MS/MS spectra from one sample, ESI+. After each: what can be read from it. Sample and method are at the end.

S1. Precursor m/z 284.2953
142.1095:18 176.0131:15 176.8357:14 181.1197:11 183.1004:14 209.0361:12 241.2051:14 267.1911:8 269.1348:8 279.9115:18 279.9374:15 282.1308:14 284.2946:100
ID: The ion is C18H38NO+. This scan alone may not settle the call. Much of the strong signal is not assigned to this ion. Observed at 8.4 min.

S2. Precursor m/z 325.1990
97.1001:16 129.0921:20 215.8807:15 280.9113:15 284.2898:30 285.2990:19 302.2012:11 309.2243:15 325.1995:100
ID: Ion formula probably C18H29O5+. The call may need more than this one scan. Observed at 8.5 min.

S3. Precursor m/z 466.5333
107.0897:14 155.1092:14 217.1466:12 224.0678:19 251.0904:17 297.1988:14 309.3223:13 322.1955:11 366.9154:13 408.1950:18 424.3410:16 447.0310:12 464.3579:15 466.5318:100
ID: Ion formula probably C32H68N+. This scan alone may not settle the call. Much of the strong signal is not assigned to this ion. Observed at 8.5 min.

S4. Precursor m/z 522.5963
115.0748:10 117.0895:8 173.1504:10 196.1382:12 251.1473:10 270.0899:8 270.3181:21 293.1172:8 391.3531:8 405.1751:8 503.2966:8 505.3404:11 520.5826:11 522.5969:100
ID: Ion formula probably C36H76N+. Observed at 8.6 min.

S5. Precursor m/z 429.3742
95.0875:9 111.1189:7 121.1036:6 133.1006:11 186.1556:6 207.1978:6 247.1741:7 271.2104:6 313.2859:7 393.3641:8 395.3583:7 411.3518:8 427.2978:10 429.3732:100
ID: Ion formula probably C29H49O2+. This scan alone may not settle the call. Observed at 8.6 min.

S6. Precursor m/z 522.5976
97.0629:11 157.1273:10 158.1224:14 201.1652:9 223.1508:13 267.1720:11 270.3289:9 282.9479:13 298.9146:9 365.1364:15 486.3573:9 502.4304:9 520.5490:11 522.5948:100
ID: Ion formula probably C36H76N+. Observed at 8.6 min.

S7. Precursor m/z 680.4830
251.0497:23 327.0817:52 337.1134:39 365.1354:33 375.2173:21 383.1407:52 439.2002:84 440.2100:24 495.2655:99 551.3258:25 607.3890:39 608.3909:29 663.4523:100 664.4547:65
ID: Ion formula probably C42H67NO4P+. Another ion of the same compound would help confirm this. Estimated probability 0.77. Observed at 8.9 min.
Peak assignments: 383.1407 C22H24O4P+; 439.2002 C26H32O4P+; 495.2655 C30H40O4P+ loss of C12H27N; 551.3258 C34H48O4P+ loss of C8H19N; 607.3890 C38H56O4P+ loss of C4H11N; 608.3909 C37H55NO4P+ loss of C5H12; 663.4523 C42H64O4P+ loss of NH3; 664.4547 C41H63NO4P+ loss of CH4

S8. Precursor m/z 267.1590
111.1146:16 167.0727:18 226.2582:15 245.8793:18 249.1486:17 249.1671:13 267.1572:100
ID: Ion formula probably C15H23O4+. This scan alone may not settle the call. Observed at 8.9 min.

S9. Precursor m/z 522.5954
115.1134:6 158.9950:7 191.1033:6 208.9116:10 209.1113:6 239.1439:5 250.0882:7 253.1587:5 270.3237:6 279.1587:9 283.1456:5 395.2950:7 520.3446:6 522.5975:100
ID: Ion formula probably C36H76N+. This scan alone may not settle the call. Observed at 9.0 min.

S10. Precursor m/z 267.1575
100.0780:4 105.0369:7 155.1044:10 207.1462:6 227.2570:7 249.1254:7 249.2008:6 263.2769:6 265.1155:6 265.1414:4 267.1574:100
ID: Ion formula probably C15H23O4+. This scan alone may not settle the call. Observed at 9.0 min.

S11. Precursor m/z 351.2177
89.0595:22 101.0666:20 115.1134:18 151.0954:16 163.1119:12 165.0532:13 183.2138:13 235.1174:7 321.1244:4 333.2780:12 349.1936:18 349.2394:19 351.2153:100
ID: By mass alone: 115.1134 C7H15O+, 89.0595 C4H9O2+. Observed at 9.0 min.

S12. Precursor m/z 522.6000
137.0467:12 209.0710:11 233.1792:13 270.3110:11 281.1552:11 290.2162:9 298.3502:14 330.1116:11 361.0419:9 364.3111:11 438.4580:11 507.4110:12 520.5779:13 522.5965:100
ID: Ion formula probably C36H76N+. This scan alone may not settle the call. Observed at 9.0 min.

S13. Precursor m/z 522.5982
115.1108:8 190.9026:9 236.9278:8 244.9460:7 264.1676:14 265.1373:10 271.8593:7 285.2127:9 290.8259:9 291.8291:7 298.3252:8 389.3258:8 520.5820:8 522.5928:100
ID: Ion formula probably C36H76N+. This scan alone may not settle the call. Observed at 9.2 min.

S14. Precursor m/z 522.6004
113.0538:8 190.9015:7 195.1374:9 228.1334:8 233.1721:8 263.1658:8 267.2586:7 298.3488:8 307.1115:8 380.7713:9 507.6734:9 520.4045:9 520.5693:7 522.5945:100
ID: Ion formula probably C36H76N+. This scan alone may not settle the call. Observed at 9.2 min.

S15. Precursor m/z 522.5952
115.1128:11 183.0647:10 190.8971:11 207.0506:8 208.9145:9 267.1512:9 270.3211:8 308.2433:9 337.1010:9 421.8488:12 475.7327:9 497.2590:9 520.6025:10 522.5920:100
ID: Ion formula probably C36H76N+. This scan alone may not settle the call. Observed at 9.2 min.

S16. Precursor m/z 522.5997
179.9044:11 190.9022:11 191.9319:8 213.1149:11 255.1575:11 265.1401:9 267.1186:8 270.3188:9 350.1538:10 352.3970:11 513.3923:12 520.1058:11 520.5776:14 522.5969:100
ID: Ion formula probably C36H76N+. This scan alone may not settle the call. Observed at 9.2 min.

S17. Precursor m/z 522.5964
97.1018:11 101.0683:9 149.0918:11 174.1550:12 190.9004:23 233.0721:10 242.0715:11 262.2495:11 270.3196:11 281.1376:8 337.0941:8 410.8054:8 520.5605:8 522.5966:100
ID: Ion formula probably C36H76N+. This scan alone may not settle the call. Observed at 9.3 min.

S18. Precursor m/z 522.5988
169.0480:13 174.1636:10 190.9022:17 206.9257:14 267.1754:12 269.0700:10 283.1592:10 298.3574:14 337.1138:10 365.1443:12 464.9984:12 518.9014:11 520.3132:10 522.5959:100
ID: Ion formula probably C36H76N+. This scan alone may not settle the call. Much of the strong signal is not assigned to this ion. Observed at 9.3 min.

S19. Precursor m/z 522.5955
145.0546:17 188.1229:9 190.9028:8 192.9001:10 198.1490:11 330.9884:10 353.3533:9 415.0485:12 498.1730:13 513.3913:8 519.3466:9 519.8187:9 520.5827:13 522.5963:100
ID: Ion formula probably C36H76N+. This scan alone may not settle the call. Observed at 9.4 min.

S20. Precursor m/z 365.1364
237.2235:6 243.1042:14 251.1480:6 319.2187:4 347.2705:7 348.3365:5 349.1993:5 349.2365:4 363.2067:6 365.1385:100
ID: Ion formula probably C20H22NaO5+. Another ion of the same compound would help confirm this. Observed at 9.4 min.

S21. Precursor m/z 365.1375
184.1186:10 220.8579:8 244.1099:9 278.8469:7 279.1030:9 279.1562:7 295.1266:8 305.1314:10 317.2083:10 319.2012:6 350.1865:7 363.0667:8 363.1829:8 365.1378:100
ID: Ion formula probably C20H22NaO5+. Another ion of the same compound would help confirm this. Observed at 9.4 min.

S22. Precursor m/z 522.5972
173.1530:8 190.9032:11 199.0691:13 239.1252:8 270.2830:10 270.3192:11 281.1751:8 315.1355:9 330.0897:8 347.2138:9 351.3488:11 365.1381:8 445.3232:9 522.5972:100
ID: Ion formula probably C36H76N+. This scan alone may not settle the call. Observed at 9.4 min.

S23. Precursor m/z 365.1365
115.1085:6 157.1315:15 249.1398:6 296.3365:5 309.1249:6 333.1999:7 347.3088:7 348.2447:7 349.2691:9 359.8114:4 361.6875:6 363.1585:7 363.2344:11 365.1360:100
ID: Ion formula probably C20H22NaO5+. Another ion of the same compound would help confirm this. Observed at 9.4 min.

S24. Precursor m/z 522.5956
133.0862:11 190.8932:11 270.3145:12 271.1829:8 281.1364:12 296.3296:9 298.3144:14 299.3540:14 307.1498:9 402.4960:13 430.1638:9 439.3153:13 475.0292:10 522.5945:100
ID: Ion formula probably C36H76N+. Observed at 9.4 min.

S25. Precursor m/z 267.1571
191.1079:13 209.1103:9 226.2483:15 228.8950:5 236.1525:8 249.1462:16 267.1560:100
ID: Ion formula probably C15H23O4+. This scan alone may not settle the call. Observed at 9.5 min.

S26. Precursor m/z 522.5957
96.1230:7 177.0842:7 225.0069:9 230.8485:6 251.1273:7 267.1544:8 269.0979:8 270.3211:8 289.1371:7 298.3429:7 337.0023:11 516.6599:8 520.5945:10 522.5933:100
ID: Ion formula probably C36H76N+. This scan alone may not settle the call. Observed at 9.5 min.

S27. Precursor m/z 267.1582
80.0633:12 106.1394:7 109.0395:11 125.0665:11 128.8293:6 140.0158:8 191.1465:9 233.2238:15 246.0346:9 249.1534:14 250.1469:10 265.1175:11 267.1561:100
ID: Ion formula probably C15H23O4+. This scan alone may not settle the call. Observed at 9.5 min.

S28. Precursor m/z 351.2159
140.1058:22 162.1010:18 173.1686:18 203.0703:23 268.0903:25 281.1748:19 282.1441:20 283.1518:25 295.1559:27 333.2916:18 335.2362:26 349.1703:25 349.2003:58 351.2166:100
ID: Losses from the precursor: C4H8 to 295.1559, C5H8 to 283.1518. Observed at 9.8 min.

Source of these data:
MS platform: maXis
Method: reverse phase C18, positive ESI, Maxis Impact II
Run type: blank
Title: Lululemon clothes study
Accession: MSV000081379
